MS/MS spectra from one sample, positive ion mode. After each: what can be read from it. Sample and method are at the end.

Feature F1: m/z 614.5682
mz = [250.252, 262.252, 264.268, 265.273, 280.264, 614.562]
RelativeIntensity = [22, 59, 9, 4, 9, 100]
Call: Formula candidates: C37H76NO5+, score 0.90. If C37H76NO5+: peaks explained: 280.264 C18H34NO+, 264.268 C18H34N+, 262.252 C18H32N+, 250.252 C17H32N+. Observed at 3644 s.

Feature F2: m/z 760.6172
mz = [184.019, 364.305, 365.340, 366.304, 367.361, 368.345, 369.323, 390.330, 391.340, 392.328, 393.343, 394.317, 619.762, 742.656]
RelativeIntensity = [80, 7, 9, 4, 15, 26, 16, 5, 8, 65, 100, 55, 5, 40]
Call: Ion formula probably C43H87NO7P+. Observed at 3740 s.

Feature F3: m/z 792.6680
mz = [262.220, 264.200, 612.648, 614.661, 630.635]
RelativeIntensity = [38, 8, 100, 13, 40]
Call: Ion formula C48H90NO7+; adduct and structure open. A better scan would help confirm this. Observed at 3699 s.

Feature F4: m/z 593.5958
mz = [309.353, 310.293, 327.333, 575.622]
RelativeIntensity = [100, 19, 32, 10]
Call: Ion formula probably C38H77N2O2+. A better scan would help confirm this. Observed at 3753 s.

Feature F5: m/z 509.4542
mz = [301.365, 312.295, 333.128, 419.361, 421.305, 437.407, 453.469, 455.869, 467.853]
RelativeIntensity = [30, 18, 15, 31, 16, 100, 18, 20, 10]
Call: Ion formula probably C32H61O4+. A better scan would help confirm this. Observed at 3723 s.

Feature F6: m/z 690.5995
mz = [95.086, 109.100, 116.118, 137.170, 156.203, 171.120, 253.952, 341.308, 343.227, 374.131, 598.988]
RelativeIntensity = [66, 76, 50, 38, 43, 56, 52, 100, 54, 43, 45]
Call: Ion formula probably C43H80NO5+. Observed at 3684 s.

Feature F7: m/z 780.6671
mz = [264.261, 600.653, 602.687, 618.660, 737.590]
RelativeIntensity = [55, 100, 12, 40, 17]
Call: Probably HexCer 41:1;O2, C47H91NO8, as [M+H-H2O]+. Observed at 3731 s.

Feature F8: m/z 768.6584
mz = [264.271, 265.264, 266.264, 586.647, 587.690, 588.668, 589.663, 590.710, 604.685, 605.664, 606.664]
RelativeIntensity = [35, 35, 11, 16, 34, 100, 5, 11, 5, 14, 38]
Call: Ion formula probably C46H88NO7+. The selected precursor is its M+2 isotope peak. Observed at 3669 s.

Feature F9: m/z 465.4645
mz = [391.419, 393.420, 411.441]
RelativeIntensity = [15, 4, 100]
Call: Ion formula probably C31H61O2+. Another ion of the same compound would help confirm this. Much of the strong signal is not assigned to this ion. Observed at 3748 s.

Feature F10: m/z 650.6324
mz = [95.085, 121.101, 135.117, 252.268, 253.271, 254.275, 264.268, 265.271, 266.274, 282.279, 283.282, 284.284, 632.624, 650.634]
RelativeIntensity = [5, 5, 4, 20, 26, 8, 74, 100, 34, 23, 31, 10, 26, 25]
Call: Ion formula probably C42H82NO3+. The selected precursor is its M+2 isotope peak. Observed at 3772 s.

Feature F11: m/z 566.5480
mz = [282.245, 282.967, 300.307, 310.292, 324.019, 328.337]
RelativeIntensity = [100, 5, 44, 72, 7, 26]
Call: Ion formula C36H72NO3+; adduct and structure open. A better scan would help confirm this. Much of the strong signal is not assigned to this ion. Observed at 3692 s.

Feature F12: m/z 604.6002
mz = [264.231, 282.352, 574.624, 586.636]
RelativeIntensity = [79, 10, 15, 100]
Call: Ion formula C40H78NO2+; adduct and structure open. A better scan would help confirm this. Much of the strong signal is not assigned to this ion. Observed at 3662 s.

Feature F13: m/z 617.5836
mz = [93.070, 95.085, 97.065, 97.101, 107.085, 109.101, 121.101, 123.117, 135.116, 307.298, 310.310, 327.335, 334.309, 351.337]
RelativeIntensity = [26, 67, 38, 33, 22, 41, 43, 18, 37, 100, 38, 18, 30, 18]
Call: Low-mass fragments fit 135.116 C10H15+, 123.117 C9H15+, 121.101 C9H13+, 109.101 C8H13+, 107.085 C8H11+, 97.101 C7H13+, 97.065 C6H9O+, 95.085 C7H11+, 93.070 C7H9+. Observed at 3746 s.

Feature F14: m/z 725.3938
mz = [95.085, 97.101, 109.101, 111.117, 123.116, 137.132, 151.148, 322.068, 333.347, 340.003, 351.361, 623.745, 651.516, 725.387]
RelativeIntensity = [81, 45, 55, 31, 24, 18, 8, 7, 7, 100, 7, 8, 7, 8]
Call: Low-mass fragments fit 151.148 C11H19+, 137.132 C10H17+, 123.116 C9H15+, 111.117 C8H15+, 109.101 C8H13+, 97.101 C7H13+, 95.085 C7H11+. Observed at 3730 s.

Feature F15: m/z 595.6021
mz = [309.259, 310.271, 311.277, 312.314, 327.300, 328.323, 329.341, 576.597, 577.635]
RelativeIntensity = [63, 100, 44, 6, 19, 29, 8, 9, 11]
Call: Ion formula probably C38H77N2O2+. The selected precursor is its M+2 isotope peak. Observed at 3760 s.

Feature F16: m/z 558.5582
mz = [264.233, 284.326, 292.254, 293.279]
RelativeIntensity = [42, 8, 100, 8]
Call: Ion formula C38H72NO+; adduct and structure open. A better scan would help confirm this. Observed at 3682 s.

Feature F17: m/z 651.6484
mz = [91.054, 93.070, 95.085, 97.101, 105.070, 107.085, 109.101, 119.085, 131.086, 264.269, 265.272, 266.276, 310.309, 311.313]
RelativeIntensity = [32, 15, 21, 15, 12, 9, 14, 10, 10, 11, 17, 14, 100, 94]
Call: Low-mass fragments fit 131.086 C10H11+, 119.085 C9H11+, 109.101 C8H13+, 107.085 C8H11+, 105.070 C8H9+, 97.101 C7H13+, 95.085 C7H11+, 93.070 C7H9+, 91.054 C7H7+. Observed at 3757 s.

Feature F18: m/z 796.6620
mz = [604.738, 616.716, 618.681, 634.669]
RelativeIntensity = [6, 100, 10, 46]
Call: Ion formula C47H90NO8+; adduct and structure open. A better scan would help confirm this. Much of the strong signal is not assigned to this ion. Observed at 3685 s.

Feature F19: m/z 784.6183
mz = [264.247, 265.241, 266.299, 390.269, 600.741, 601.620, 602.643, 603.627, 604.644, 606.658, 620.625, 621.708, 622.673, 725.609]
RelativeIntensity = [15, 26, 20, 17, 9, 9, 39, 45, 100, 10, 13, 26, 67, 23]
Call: Ion formula C45H87NO7P+; adduct and structure open. A better scan would help confirm this. Observed at 3740 s.

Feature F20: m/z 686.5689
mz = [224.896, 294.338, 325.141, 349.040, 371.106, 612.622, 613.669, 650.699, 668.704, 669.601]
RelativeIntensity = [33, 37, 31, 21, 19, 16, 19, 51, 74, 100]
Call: Ion formula probably C43H76NO5+. A better scan would help confirm this. Observed at 3648 s.

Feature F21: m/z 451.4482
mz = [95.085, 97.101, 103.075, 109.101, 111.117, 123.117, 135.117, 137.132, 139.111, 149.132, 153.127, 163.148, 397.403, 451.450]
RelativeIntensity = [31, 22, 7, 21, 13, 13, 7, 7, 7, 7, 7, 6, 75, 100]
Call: Formula candidates: C30H59O2+, score 0.83. If C30H59O2+: fragment formulas: 397.403 C26H53O2+, 163.148 C12H19+, 153.127 C10H17O+, 149.132 C11H17+, 139.111 C9H15O+, 137.132 C10H17+, 135.117 C10H15+, 123.117 C9H15+, 111.117 C8H15+, 109.101 C8H13+, 103.075 C5H11O2+, 97.101 C7H13+, 95.085 C7H11+. Observed at 3658 s.

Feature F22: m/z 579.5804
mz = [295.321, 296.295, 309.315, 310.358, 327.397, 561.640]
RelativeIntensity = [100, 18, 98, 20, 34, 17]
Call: Ion formula C37H75N2O2+; adduct and structure open. A better scan would help confirm this. Observed at 3656 s.

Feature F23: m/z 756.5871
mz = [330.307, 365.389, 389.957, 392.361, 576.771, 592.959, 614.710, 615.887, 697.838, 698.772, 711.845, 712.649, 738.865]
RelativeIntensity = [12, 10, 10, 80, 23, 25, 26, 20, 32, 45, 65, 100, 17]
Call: Ion formula C43H83NO7P+; adduct and structure open. A better scan would help confirm this. Observed at 3651 s.

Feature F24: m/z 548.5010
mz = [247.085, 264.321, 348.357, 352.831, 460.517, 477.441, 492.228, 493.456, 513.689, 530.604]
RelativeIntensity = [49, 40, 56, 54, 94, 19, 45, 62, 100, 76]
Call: Ion formula probably C35H66NO3+. A better scan would help confirm this. Observed at 3713 s.

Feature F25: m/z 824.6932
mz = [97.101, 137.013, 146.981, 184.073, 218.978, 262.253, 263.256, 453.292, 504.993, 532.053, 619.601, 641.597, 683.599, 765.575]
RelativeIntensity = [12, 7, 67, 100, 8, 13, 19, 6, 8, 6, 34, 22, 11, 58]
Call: Low-mass fragments fit 97.101 C7H13+. Observed at 3743 s.

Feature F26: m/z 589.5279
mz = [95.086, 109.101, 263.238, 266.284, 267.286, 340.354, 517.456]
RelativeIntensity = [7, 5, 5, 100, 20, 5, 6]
assignment = ["C7H11+", "C8H13+", "", "C18H36N+", "", "", ""]
Call: Ion formula probably C37H69N2O3+. Another ion of the same compound would help confirm this. Observed at 3717 s.

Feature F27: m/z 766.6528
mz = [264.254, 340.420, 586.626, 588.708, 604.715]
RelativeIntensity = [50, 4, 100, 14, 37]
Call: Tentatively the lipid HexCer 40:1;O2 (C46H89NO8, [M+H-H2O]+). Much of the strong signal is not assigned to this ion. Observed at 3656 s.

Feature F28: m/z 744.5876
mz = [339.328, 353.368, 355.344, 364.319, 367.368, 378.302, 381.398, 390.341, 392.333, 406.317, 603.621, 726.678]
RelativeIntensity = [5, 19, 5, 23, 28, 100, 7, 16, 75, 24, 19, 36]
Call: Ion formula C42H83NO7P+; adduct and structure open. A better scan would help confirm this. Observed at 3678 s.

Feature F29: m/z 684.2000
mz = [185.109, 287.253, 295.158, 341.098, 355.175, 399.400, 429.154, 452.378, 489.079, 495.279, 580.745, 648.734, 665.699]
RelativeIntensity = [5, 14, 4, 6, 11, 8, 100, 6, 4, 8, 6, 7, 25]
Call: Likely siloxane background ion. A better scan would help confirm this. Observed at 3664 s.

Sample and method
Organism or sample type: Mus musculus
Mass spectrometer: LTQ Orbitrap Velos
Preparation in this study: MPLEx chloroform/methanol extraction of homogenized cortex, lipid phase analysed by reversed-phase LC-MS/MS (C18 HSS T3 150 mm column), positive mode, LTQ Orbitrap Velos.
Extract: MPLEx chloroform/methanol, lipid phase
Strain: C57BL/6J
Time: 4 days
Method: LC-MS/MS lipidomics, positive mode, C18 150 mm
Treatment: mock (PBS)
Material: brain cortex
Project: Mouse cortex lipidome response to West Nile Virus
